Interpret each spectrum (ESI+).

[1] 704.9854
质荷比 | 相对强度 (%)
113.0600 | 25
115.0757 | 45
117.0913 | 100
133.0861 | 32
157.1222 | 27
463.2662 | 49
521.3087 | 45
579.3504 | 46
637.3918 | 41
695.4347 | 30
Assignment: Low-mass fragments fit 117.0913 C6H13O2+, 115.0757 C6H11O2+, 113.0600 C6H9O2+. Observed at 28.0 min.

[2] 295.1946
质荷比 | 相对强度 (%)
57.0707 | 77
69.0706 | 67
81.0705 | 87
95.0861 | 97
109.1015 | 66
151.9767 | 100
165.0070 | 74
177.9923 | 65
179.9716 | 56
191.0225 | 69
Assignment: Low-mass fragments fit 109.1015 C8H13+, 95.0861 C7H11+, 81.0705 C6H9+, 69.0706 C5H9+. Observed at 28.0 min.

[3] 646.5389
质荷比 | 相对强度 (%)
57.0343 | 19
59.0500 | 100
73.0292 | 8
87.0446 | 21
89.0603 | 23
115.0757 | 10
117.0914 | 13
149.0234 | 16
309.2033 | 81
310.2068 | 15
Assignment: Low-mass fragments fit 117.0914 C6H13O2+, 115.0757 C6H11O2+, 89.0603 C4H9O2+, 87.0446 C4H7O2+, 73.0292 C3H5O2+, 59.0500 C3H7O+, 57.0343 C3H5O+. Possible markers: 89.0603 (polyethylene glycol unit). Observed at 28.0 min.

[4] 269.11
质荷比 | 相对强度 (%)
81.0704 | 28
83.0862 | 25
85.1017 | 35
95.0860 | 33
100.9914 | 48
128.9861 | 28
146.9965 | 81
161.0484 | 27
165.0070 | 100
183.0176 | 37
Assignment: Low-mass fragments fit 85.1017 C6H13+, 83.0862 C6H11+, 81.0704 C6H9+. Observed at 28.0 min.

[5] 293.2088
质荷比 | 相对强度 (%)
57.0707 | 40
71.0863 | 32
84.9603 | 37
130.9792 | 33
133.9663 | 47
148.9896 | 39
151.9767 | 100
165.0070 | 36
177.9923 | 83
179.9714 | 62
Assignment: Low-mass fragments fit 71.0863 C5H11+, 57.0707 C4H9+. Observed at 28.1 min.

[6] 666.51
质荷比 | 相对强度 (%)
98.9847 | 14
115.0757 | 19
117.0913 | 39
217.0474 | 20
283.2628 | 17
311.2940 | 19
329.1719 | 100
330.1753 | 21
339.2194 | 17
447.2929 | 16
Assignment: Low-mass fragments fit 117.0913 C6H13O2+, 115.0757 C6H11O2+. Observed at 28.1 min.

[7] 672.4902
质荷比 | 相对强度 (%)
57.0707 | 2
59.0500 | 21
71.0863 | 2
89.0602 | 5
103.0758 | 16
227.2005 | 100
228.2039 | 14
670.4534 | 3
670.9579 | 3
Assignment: Low-mass fragments fit 103.0758 C5H11O2+, 89.0602 C4H9O2+, 59.0500 C3H7O+. Observed at 28.1 min.

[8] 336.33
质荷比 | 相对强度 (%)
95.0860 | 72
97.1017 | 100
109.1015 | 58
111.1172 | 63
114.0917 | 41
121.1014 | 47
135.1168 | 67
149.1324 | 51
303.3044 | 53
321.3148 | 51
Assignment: Low-mass fragments fit 135.1168 C10H15+, 121.1014 C9H13+, 114.0917 C6H12NO+, 111.1172 C8H15+, 109.1015 C8H13+, 97.1017 C7H13+, 95.0860 C7H11+. Observed at 28.1 min.

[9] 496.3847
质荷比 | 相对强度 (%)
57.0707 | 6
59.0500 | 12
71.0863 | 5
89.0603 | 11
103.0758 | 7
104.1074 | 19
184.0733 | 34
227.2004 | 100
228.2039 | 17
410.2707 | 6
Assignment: Low-mass fragments fit 104.1074 C5H14NO+, 103.0758 C5H11O2+, 89.0603 C4H9O2+, 71.0863 C5H11+, 59.0500 C3H7O+, 57.0707 C4H9+. Possible markers: 104.1074 (choline). Observed at 28.1 min.

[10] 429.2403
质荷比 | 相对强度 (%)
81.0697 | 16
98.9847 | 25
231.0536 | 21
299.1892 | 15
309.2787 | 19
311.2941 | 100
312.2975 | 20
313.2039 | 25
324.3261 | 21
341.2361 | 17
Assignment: Low-mass fragments fit 81.0697 C6H9+. Observed at 28.1 min.

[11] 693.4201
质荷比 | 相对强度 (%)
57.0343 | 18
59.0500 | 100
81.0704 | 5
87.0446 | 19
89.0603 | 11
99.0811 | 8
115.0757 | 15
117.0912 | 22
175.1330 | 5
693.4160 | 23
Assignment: Low-mass fragments fit 117.0912 C6H13O2+, 115.0757 C6H11O2+, 99.0811 C6H11O+, 89.0603 C4H9O2+, 87.0446 C4H7O2+, 81.0704 C6H9+, 59.0500 C3H7O+, 57.0343 C3H5O+. Observed at 28.1 min.

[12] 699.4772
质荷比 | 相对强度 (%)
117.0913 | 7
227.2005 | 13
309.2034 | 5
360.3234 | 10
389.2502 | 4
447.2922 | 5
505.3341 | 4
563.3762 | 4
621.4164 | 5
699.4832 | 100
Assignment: Low-mass fragments fit 117.0913 C6H13O2+. Observed at 28.1 min.

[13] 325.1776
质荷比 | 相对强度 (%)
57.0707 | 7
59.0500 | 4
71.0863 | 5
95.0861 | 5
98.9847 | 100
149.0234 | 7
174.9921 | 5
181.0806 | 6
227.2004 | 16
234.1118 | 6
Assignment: Low-mass fragments fit 71.0863 C5H11+, 57.0707 C4H9+. Observed at 28.2 min.

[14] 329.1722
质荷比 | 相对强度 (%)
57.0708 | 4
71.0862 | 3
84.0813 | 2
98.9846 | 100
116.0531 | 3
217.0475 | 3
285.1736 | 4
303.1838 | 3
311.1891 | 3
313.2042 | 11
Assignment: No confident match or formula. Observed at 28.2 min.

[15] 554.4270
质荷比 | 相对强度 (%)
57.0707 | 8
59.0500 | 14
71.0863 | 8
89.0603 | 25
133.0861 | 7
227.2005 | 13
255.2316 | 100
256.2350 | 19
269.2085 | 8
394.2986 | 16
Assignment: Low-mass fragments fit 133.0861 C6H13O3+, 89.0603 C4H9O2+, 71.0863 C5H11+, 59.0500 C3H7O+, 57.0707 C4H9+. Possible markers: 89.0603 (polyethylene glycol unit). Observed at 28.2 min.

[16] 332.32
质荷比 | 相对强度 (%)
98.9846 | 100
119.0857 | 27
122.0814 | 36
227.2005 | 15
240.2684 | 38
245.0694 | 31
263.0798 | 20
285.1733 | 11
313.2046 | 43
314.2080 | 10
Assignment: Low-mass fragments fit 122.0814 C4H12NO3+, 119.0857 C9H11+. Observed at 28.2 min.

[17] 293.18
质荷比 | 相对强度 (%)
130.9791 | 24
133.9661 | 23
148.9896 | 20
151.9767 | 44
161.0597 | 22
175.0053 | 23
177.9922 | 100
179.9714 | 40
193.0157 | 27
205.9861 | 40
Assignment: No annotation. Observed at 28.2 min.

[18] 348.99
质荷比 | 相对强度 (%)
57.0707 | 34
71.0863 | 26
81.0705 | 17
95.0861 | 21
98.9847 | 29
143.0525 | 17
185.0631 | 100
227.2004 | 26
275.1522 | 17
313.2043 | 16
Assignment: Low-mass fragments fit 95.0861 C7H11+, 81.0705 C6H9+, 71.0863 C5H11+. Observed at 28.2 min.

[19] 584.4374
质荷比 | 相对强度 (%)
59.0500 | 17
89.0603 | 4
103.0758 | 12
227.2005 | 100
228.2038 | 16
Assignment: Low-mass fragments fit 103.0758 C5H11O2+, 59.0500 C3H7O+. Observed at 28.2 min.

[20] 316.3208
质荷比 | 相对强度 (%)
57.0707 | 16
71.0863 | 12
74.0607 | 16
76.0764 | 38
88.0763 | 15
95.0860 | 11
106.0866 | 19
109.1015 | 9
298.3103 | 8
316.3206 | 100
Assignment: Low-mass fragments fit 109.1015 C8H13+, 106.0866 C4H12NO2+, 95.0860 C7H11+, 88.0763 C4H10NO+, 76.0764 C3H10NO+, 74.0607 C3H8NO+, 71.0863 C5H11+. Observed at 28.2 min.

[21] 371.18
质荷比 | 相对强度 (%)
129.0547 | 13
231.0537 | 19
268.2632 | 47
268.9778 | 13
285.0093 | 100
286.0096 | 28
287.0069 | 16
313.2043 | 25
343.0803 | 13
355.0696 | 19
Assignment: Likely siloxane background ion. Observed at 28.2 min.

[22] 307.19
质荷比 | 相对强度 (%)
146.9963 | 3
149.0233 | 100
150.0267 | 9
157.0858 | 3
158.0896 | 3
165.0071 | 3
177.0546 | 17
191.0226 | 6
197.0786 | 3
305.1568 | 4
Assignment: No annotation. Observed at 28.2 min.

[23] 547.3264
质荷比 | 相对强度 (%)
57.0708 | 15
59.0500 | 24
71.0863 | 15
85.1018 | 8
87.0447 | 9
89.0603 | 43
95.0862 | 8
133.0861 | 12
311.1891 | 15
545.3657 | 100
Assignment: Low-mass fragments fit 133.0861 C6H13O3+, 95.0862 C7H11+, 89.0603 C4H9O2+, 87.0447 C4H7O2+, 85.1018 C6H13+, 71.0863 C5H11+, 59.0500 C3H7O+. Possible markers: 89.0603 (polyethylene glycol unit). Observed at 28.2 min.

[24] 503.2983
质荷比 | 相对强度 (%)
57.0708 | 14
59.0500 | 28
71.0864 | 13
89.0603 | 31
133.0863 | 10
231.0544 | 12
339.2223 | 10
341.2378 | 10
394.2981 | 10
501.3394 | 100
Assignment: Low-mass fragments fit 133.0863 C6H13O3+, 89.0603 C4H9O2+, 71.0864 C5H11+, 59.0500 C3H7O+. Possible markers: 89.0603 (polyethylene glycol unit). Observed at 28.2 min.

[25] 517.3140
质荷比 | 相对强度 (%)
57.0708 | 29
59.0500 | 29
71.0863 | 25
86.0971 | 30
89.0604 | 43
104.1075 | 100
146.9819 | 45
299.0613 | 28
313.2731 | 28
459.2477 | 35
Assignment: Low-mass fragments fit 104.1075 C5H14NO+, 89.0604 C4H9O2+, 86.0971 C5H12N+, 71.0863 C5H11+, 59.0500 C3H7O+. Possible markers: 104.1075 (choline), 89.0604 (polyethylene glycol unit), 86.0971 (leucine or isoleucine immonium). Observed at 28.2 min.

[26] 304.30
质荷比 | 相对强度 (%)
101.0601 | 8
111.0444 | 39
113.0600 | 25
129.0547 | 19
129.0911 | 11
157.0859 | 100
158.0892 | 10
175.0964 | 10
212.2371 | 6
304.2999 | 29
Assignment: Low-mass fragments fit 101.0601 C5H9O2+. Observed at 28.3 min.

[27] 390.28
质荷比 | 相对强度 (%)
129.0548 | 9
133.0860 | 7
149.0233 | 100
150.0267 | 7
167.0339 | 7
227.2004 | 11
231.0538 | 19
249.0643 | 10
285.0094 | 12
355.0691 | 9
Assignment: Low-mass fragments fit 129.0548 C6H9O3+. Observed at 28.3 min.

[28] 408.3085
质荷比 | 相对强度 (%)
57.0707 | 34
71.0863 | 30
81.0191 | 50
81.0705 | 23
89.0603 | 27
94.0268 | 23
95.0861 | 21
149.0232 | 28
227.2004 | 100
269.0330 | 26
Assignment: Low-mass fragments fit 95.0861 C7H11+, 89.0603 C4H9O2+, 81.0705 C6H9+, 71.0863 C5H11+, 57.0707 C4H9+. Possible markers: 89.0603 (polyethylene glycol unit). Observed at 28.3 min.

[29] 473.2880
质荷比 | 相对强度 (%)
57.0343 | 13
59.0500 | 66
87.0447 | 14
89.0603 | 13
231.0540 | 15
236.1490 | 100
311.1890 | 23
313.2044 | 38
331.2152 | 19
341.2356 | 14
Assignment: Low-mass fragments fit 89.0603 C4H9O2+, 87.0447 C4H7O2+, 59.0500 C3H7O+, 57.0343 C3H5O+. Observed at 28.3 min.

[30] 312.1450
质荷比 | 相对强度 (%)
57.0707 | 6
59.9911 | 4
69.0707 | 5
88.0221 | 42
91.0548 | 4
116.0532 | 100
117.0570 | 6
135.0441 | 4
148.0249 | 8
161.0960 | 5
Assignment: Low-mass fragments fit 57.0707 C4H9+. Observed at 28.3 min.

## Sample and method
Species: Theonella swinhoei
MS platform: Q Exactive
Preparation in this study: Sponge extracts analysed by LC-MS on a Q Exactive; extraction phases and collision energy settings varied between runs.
Title: Theonella swinhoei (white chemotype)
Repository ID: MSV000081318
